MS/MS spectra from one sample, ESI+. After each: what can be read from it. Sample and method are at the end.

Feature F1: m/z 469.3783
strong (>30%): 287.1739 [C13H29NaO3P+] 469.3778 [C26H55NaO3P+ precursor]
medium (5-30%): 104.9711 [H3NaO3P+]
weak (<5%): 57.0709 [C4H9+] 71.0471 76.0393 119.9477 393.6520 410.0141 420.2149
Assignment: [M+Na]+ of C26H55O3P; a weak lead is ditridecyl hydrogen phosphite, CCCCCCCCCCCCCOP(O)OCCCCCCCCCCCCC or something close to it. It comes off at 607 s.
Possible structures for C26H55O3P [M+Na]+ (probability): ditridecyl hydrogen phosphite, CCCCCCCCCCCCCOP(O)OCCCCCCCCCCCCC: 0.57; other: 0.43

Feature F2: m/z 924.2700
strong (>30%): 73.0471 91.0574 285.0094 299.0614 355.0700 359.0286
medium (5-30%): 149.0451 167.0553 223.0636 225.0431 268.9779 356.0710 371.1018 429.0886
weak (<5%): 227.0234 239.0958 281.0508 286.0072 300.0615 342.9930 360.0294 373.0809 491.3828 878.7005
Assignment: Reads as siloxane background ion. It comes off at 615 s.

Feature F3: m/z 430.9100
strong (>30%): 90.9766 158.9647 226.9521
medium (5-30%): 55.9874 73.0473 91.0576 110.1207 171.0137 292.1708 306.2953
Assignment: Reads as inorganic or metal-containing ion. It comes off at 620 s.

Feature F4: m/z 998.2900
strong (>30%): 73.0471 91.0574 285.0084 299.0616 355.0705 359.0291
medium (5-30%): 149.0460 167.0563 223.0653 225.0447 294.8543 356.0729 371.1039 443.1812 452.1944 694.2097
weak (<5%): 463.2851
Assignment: Reads as siloxane background ion. It comes off at 640 s.

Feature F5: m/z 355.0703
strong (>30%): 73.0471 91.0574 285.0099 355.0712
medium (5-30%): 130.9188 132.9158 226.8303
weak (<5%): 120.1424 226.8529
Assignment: Reads as siloxane background ion. It comes off at 647 s.

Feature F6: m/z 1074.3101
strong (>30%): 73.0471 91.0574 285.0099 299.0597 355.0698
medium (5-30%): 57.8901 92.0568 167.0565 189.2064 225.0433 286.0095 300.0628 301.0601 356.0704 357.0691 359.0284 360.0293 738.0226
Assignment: Reads as siloxane background ion. It comes off at 688 s.

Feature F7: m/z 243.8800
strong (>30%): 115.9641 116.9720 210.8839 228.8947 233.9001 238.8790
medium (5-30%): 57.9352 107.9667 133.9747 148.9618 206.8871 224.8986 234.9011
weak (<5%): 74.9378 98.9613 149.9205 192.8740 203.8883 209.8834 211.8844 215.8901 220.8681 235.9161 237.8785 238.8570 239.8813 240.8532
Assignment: Reads as inorganic or metal-containing ion. It comes off at 712 s.

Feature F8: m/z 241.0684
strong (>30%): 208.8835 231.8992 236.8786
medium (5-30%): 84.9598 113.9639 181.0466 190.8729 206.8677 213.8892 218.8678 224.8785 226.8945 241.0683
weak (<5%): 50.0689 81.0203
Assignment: The ion is C9H14NaO6+. Much of the strong signal is not assigned to this ion. It comes off at 721 s.

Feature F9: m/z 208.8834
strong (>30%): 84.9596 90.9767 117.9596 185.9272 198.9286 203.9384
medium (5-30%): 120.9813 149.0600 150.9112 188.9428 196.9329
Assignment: Reads as inorganic or metal-containing ion. It comes off at 727 s.

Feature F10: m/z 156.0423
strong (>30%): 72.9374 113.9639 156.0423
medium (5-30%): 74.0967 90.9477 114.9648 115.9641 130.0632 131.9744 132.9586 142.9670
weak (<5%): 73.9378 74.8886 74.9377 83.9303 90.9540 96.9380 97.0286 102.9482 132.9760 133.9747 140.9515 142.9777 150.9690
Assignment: Fragments with one fitting formula: 97.0286 C5H5O2+. No formula scored well. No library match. It comes off at 746 s.

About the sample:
Source: Rattus
Acquired on: Q Exactive
Preparation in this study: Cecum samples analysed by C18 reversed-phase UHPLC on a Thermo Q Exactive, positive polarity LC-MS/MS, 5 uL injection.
Sample metadata: run type: standard; material: standard mix; method: C18 reversed-phase UHPLC, Q Exactive, positive mode
Data set: SEED - Rat Cecum
